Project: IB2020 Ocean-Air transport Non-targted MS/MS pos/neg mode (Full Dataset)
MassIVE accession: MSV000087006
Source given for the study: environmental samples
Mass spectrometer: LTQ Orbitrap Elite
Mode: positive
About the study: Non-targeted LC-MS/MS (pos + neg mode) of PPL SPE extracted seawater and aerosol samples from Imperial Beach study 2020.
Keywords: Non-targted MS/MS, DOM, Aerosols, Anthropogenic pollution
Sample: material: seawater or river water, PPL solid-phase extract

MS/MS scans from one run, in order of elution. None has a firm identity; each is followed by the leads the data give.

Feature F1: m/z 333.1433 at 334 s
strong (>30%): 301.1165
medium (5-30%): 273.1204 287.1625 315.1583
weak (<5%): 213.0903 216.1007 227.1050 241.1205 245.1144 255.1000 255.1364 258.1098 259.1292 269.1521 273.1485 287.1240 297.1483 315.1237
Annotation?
Ion C17H21N2O5+, likely [M+H]+ of C17H20N2O5; structure open. (p = 0.81)

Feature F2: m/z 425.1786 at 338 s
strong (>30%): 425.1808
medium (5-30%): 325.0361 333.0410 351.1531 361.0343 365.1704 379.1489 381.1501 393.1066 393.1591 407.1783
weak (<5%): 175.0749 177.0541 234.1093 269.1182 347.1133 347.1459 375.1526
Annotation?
Tentative composition C21H29O9+. Another ion of the same compound would help confirm this.

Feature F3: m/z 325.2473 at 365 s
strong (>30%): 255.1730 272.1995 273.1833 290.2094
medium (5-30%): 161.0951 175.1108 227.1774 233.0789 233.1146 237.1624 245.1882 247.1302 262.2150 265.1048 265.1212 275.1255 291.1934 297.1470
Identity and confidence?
Tentative composition C18H33N2O3+. Another ion of the same compound would help confirm this.

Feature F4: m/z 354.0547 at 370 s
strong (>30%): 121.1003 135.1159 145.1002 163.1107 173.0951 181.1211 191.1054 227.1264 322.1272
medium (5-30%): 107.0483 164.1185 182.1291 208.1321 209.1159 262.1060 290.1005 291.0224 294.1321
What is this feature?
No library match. No formula scored well. Low-mass fragments fit 145.1002 C11H13+, 135.1159 C10H15+, 121.1003 C9H13+.

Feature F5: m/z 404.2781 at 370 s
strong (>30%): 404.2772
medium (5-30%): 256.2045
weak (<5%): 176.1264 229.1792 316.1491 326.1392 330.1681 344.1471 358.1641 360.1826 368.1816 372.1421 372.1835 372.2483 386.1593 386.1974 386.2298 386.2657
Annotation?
Tentative composition C24H38NO4+. Another ion of the same compound would help confirm this. (p = 0.58)

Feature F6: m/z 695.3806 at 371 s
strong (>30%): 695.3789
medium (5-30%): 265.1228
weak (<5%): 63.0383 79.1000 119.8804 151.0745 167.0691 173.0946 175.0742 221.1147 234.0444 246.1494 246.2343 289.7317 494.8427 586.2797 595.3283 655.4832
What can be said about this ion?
Ion formula C31H60NaO15+; adduct and structure open. Another ion of the same compound would help confirm this.

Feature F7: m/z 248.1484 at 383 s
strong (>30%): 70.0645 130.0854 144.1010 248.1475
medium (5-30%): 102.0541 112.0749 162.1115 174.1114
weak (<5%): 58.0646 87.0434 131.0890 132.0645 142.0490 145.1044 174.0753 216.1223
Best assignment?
Peaks explained: 144.1010 C7H14NO2+, 130.0854 C6H12NO2+, 70.0645 C4H8N+. Ion C11H22NO5+, likely [M+H]+ of C11H21NO5; structure open. (p = 0.80)

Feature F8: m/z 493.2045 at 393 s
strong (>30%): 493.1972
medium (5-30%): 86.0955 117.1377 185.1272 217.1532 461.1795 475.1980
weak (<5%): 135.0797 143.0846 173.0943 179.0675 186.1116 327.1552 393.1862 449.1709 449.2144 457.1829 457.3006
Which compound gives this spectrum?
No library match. No formula scored well. Losses from the precursor: 2 H2O to 457.1829, CO2 to 449.2144. Low-mass fragments fit 143.0846 C11H11+, 117.1377 C6H17N2+, 86.0955 C5H12N+.
